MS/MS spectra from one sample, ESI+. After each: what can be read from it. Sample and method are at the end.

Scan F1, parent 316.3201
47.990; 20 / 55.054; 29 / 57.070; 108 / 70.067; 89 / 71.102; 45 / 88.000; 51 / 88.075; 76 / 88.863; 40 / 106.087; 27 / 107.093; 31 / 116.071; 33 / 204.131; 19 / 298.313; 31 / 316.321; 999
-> Fragments: 88.075 C4H10NO+, 57.070 C4H9+. C19H42NO2+; most likely C19H41NO2 as [M+H]+. No structure assigned. tR 901 s.

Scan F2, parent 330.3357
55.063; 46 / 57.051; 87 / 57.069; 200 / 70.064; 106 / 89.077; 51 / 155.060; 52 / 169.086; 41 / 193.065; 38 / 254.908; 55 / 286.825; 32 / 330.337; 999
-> Best ion formula, uncertain: C20H44NO2+. tR 957 s.

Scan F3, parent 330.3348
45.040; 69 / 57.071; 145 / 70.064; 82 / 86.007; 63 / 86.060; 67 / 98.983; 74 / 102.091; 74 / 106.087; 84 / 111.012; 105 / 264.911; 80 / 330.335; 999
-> Best ion formula, uncertain: C20H44NO2+. tR 958 s.
Chance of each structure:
- 2-[hexadecyl(2-hydroxyethyl)amino]ethanol, CCCCCCCCCCCCCCCCN(CCO)CCO as [M+H]+ 0.32
- eicosanoate, CCCCCCCCCCCCCCCCCCCC(=O)O as [M+NH4]+ 0.10
- none of these 0.58

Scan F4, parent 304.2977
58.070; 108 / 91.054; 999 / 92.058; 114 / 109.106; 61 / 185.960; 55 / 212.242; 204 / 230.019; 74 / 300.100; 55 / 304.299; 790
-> C21H38N+; most likely C21H38N as [M]+. No structure assigned. Class: Benzene and substituted derivatives. A better scan would help confirm this. tR 916 s.
Chance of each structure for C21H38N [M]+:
- Benzododecinium, CCCCCCCCCCCC[N+](C)(C)Cc1ccccc1 0.30
- benzyl-dodecan-2-yl-dimethylazanium, CCCCCCCCCCC(C)[N+](C)(C)Cc1ccccc1 0.05
- none of these 0.65

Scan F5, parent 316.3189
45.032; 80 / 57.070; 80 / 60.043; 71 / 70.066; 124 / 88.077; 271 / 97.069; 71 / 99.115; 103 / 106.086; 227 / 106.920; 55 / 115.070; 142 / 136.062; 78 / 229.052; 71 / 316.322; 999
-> Ion formula C19H42NO2+; adduct and structure open. A better scan would help confirm this. tR 884 s.

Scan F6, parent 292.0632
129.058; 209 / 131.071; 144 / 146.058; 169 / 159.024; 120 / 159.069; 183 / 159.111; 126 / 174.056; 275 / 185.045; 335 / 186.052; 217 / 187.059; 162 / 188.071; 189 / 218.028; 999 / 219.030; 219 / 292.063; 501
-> Best ion formula, uncertain: C14H14NO4S+. A better scan would help confirm this. tR 888 s.

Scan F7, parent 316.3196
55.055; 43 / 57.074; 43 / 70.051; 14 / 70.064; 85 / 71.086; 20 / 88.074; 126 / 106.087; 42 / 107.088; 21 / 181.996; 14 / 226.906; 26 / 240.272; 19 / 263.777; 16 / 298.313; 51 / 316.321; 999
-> C19H42NO2+; most likely C19H41NO2 as [M+H]+. No structure assigned. tR 903 s.

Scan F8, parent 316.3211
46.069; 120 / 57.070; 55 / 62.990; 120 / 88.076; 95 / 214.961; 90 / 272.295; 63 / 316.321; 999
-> Best ion formula, uncertain: C19H42NO2+. A better scan would help confirm this. tR 900 s.

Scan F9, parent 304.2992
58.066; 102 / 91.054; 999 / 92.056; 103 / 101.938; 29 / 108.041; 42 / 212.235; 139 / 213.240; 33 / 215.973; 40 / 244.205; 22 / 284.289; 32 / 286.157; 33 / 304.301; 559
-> C21H38N+; most likely C21H38N as [M]+. No structure assigned. Class: Benzene and substituted derivatives. A better scan would help confirm this. tR 917 s.
Chance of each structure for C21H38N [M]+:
- Benzododecinium, CCCCCCCCCCCC[N+](C)(C)Cc1ccccc1 0.30
- benzyl-dodecan-2-yl-dimethylazanium, CCCCCCCCCCC(C)[N+](C)(C)Cc1ccccc1 0.05
- none of these 0.65

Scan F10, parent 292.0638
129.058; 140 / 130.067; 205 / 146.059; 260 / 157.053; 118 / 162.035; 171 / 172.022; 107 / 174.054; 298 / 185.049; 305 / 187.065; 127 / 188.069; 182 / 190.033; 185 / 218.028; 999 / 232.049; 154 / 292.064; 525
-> C14H14NO4S+; most likely C14H13NO4S as [M+H]+. No structure assigned. A better scan would help confirm this. tR 889 s.
Chance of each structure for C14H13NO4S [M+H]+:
- COC(=O)CSc1nc2cc3c(cc2cc1C)OCO3 0.10
- Cc1ccc2occ(C3NC(C(=O)O)CS3)c(=O)c2c1 0.04
- none of these 0.86

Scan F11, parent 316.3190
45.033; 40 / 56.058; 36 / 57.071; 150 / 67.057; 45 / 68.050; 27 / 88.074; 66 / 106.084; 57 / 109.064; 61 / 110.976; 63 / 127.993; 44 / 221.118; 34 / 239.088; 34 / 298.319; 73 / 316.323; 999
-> By mass alone: 109.064 C7H9O+, 68.050 C4H6N+, 45.033 C2H5O+. tR 900 s.

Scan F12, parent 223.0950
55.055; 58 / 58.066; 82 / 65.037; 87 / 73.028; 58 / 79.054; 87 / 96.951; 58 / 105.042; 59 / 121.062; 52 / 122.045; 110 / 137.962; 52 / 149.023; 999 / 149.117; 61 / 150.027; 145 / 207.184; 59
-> Tentatively Monobutyl phthalate, CCCCOC(=O)c1ccccc1C(=O)O or a related isomer (C12H14O4, [M+H]+). Class: Benzene and substituted derivatives. tR 863 s.
Chance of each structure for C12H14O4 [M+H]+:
- Diethyl phthalate, CCOC(=O)c1ccccc1C(=O)OCC 0.30
- Monobutyl phthalate, CCCCOC(=O)c1ccccc1C(=O)O 0.13
- none of these 0.57

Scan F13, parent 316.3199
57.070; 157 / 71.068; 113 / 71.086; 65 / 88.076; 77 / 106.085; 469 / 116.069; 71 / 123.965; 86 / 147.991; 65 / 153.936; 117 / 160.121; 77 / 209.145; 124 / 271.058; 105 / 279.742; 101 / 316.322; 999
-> Fragment formulas: 106.085 C4H12NO2+, 88.076 C4H10NO+, 71.086 C5H11+, 57.070 C4H9+. C19H42NO2+; most likely C19H41NO2 as [M+H]+. No structure assigned. tR 885 s.

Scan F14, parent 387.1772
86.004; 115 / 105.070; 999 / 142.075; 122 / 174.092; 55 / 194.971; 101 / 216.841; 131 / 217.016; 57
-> C22H27O6+; most likely C22H26O6 as [M+H]+. No structure assigned. A better scan would help confirm this. tR 870 s.
Chance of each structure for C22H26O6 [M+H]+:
- Cc1ccc(C2OC3COC(c4ccc(C)cc4)OC3C(C(O)CO)O2)cc1 0.42
- Cc1ccccc1C1OC2COC(c3ccccc3C)OC2C(C(O)CO)O1 0.06
- Cc1ccc(C2OCC(C3OC(c4ccc(C)cc4)OC3C(O)CO)O2)cc1 0.03
- Cc1ccc(C2OCC(C(O)C(O)C3COC(c4ccc(C)cc4)O3)O2)cc1 0.03
- none of these 0.46

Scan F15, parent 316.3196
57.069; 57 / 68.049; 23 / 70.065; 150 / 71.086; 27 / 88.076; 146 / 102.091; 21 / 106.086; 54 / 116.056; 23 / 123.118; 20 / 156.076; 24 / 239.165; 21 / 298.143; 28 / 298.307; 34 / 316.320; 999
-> Ion formula C19H42NO2+; adduct and structure open. Class: Fatty Acyls. A better scan would help confirm this. tR 903 s.

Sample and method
Species: Nepenthes x ventrata
Instrument: Bruker Daltonics maXis series
Study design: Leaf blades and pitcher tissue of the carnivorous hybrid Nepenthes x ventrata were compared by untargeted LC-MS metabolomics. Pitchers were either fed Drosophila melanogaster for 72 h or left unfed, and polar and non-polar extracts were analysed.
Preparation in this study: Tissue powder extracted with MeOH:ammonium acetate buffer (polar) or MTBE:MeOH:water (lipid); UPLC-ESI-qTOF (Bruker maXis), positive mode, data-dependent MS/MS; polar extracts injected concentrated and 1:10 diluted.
Sample: time: 72 h; treatment: untreated (no prey); material: pitcher tissue; extract: polar (methanol buffer); method: concentrated injection, positive mode
Data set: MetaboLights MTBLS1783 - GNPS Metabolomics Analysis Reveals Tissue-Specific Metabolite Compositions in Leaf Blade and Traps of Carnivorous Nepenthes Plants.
Tags: GNPS Metabolomics MetaboLights
